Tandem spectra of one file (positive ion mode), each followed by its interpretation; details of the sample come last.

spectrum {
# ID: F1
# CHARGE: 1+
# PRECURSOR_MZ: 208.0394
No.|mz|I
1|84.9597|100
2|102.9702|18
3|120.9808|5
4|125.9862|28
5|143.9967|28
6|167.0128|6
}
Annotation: Likely calcium adduct ion: CaC7H10N3O2+. Elutes at 3.9 min.

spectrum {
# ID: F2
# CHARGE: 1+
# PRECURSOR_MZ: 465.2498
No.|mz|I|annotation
1|58.0654|15|C3H8N+
2|70.0652|31|C4H8N+
3|86.0964|100|C5H12N+
4|120.0808|93|C8H10N+
5|123.1169|6|C9H15+
6|188.0708|51|C11H10NO2+
7|205.0972|18|C11H13N2O2+
8|217.1193|6|
9|233.1648|74|C14H21N2O+
10|301.2788|4|
}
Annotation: Ion C26H33N4O4+, likely [M+H]+ of C26H32N4O4; structure open. Elutes at 3.9 min.
Candidates for C26H32N4O4 [M+H]+, with the chance of each: CCC(C)C(NC(=O)C(N)Cc1ccccc1)C(=O)NC(Cc1c[nH]c2ccccc12)C(=O)O, p=0.30; CCC(C)C(N)C(=O)NC(Cc1ccccc1)C(=O)NC(Cc1c[nH]c2ccccc12)C(=O)O, p=0.05; other, p=0.65

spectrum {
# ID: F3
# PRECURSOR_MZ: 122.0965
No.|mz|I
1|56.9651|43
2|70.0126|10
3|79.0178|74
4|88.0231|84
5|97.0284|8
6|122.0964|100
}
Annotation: Tentative composition C8H12N+. Possibly formed in the source. Some main peaks are unassigned, so the spectrum may be mixed. Elutes at 4.0 min.

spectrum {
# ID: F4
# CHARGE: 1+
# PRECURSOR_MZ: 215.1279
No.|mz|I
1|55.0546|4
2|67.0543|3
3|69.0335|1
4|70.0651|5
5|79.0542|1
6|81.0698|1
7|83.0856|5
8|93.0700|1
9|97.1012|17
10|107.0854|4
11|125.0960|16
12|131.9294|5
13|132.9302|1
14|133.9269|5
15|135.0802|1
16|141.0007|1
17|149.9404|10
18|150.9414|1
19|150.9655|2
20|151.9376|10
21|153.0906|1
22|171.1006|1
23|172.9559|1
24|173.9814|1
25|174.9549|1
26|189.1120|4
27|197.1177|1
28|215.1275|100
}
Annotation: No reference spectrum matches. No confident formula. Mass differences fit C5H8O4 to 83.0856. Low-mass fragments fit 125.0960 C8H13O+, 107.0854 C8H11+, 97.1012 C7H13+, 83.0856 C6H11+, 79.0542 C6H7+, 70.0651 C4H8N+, 67.0543 C5H7+, 55.0546 C4H7+. Elutes at 4.0 min.

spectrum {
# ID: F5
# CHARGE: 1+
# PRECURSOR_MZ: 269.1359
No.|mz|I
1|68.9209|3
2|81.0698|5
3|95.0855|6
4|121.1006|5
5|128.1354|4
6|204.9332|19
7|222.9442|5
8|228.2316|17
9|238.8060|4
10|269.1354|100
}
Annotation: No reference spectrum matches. No confident formula. Low-mass fragments fit 95.0855 C7H11+, 81.0698 C6H9+. Elutes at 4.0 min.

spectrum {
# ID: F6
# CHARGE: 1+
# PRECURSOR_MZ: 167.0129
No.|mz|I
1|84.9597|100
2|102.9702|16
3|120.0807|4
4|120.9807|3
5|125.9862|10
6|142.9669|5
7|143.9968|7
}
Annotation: Reads as inorganic or metal-containing ion. Elutes at 4.0 min.

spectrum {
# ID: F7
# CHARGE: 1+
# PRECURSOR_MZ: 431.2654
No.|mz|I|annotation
1|86.0964|26|C5H12N+
2|130.0651|23|C9H8N+
3|132.0808|10|C9H10N+
4|141.1023|10|C7H13N2O+
5|143.1180|5|C7H15N2O+
6|144.0806|5|C10H10N+
7|159.0917|63|C10H11N2+
8|170.0600|33|C11H8NO+
9|187.0866|34|C11H11N2O+
10|198.1276|6|C14H16N+
11|200.1432|33|C14H18N+
12|210.1273|7|C15H16N+
13|227.1540|23|C15H19N2+
14|245.1864|6|C12H25N2O3+
15|255.1488|70|C16H19N2O+
16|272.1754|100|C16H22N3O+
17|273.1789|5|
18|283.1433|7|C17H19N2O2+
19|300.1708|3|
}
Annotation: [M+H]+ of C23H34N4O4; a weak lead is CCC(C)C(NC(=O)C(N)Cc1c[nH]c2ccccc12)C(=O)NC(CC(C)C)C(=O)O or something close to it. Elutes at 4.0 min.
Candidates for C23H34N4O4 [M+H]+, with the chance of each: CCC(C)C(NC(=O)C(N)Cc1c[nH]c2ccccc12)C(=O)NC(CC(C)C)C(=O)O, p=0.13; CCC(C)C(NC(=O)C(CC(C)C)NC(=O)C(N)Cc1c[nH]c2ccccc12)C(=O)O, p=0.11; CCC(C)C(NC(=O)C(NC(=O)C(N)Cc1c[nH]c2ccccc12)C(C)CC)C(=O)O, p=0.09; CC(C)CC(NC(=O)C(CC(C)C)NC(=O)C(N)Cc1c[nH]c2ccccc12)C(=O)O, p=0.09; other, p=0.58

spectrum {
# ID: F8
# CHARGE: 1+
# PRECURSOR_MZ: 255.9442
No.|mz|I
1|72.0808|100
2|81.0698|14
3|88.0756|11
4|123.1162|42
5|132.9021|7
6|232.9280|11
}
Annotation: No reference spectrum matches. No confident formula. Elutes at 4.0 min.

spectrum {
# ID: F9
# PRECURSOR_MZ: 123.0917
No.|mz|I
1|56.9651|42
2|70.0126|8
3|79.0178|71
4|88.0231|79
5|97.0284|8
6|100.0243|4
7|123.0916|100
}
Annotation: Tentative composition C7H11N2+. The call may need more than this one scan. Some main peaks are unassigned, so the spectrum may be mixed. Elutes at 4.1 min.

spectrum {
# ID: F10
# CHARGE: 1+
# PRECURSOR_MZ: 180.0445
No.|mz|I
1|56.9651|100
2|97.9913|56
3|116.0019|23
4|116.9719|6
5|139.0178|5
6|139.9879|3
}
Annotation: Likely calcium adduct ion: CaC6H10N3O+. Elutes at 4.1 min.

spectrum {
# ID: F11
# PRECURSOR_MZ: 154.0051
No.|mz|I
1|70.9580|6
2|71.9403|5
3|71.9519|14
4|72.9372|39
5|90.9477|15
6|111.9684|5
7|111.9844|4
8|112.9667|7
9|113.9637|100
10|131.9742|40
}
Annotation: Reads as inorganic or metal-containing ion. Elutes at 4.2 min.

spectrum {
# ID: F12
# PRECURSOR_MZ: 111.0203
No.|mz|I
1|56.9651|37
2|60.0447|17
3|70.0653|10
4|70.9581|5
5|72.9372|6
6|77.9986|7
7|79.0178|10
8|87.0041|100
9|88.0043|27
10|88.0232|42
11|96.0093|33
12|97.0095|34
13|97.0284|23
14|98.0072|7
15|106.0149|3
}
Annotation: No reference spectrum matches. No confident formula. Elutes at 4.2 min.

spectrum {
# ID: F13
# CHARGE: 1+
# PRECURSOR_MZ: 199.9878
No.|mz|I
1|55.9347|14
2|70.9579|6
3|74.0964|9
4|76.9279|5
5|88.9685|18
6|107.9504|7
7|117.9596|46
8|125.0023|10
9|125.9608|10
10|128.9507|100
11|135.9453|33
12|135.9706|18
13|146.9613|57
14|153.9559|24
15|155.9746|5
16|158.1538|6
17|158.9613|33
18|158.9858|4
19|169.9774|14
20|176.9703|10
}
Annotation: Reads as inorganic or metal-containing ion. Elutes at 4.2 min.

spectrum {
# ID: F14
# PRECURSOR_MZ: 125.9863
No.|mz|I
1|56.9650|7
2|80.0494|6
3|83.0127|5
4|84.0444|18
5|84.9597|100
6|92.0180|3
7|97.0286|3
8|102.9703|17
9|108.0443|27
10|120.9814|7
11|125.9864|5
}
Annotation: Likely calcium adduct ion: CaC3H4NO2+. Elutes at 4.2 min.

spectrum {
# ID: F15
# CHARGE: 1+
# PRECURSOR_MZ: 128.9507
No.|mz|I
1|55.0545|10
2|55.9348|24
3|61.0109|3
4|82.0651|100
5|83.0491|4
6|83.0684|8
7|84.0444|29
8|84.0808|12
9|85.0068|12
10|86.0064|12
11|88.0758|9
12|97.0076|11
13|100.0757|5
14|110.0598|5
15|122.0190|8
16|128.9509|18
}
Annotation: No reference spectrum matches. No confident formula. Elutes at 4.2 min.

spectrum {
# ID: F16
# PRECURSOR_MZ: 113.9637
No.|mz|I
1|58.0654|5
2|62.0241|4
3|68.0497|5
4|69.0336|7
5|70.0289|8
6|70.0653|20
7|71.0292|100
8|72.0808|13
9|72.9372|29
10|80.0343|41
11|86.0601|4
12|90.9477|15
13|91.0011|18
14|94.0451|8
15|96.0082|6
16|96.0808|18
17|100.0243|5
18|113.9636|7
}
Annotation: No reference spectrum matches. No confident formula. Elutes at 4.3 min.

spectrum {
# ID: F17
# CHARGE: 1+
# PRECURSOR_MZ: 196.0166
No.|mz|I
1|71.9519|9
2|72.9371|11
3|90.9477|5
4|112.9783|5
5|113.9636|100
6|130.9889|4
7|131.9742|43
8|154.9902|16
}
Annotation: Reads as inorganic or metal-containing ion. Elutes at 4.3 min.

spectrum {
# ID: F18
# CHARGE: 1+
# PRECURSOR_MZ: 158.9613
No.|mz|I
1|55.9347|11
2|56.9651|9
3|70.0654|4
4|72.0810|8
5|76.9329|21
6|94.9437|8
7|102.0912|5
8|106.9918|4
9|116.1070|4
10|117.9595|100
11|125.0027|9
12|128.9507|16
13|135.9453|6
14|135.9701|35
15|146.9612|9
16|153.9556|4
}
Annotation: Reads as inorganic or metal-containing ion. Elutes at 4.3 min.

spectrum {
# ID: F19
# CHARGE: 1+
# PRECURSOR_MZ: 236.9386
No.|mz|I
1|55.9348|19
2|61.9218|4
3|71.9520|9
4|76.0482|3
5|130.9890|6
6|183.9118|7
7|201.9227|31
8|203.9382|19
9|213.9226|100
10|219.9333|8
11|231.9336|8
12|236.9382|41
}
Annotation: Reads as inorganic or metal-containing ion. Elutes at 4.4 min.

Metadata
Source given for the study: Mammalia
Acquired on: Q Exactive
Material: in vitro digested food
Extract: 50% methanol
Method: LC-MS/MS, Q Exactive, DDA
Project: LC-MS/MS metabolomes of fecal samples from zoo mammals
Tags: Feces
Repository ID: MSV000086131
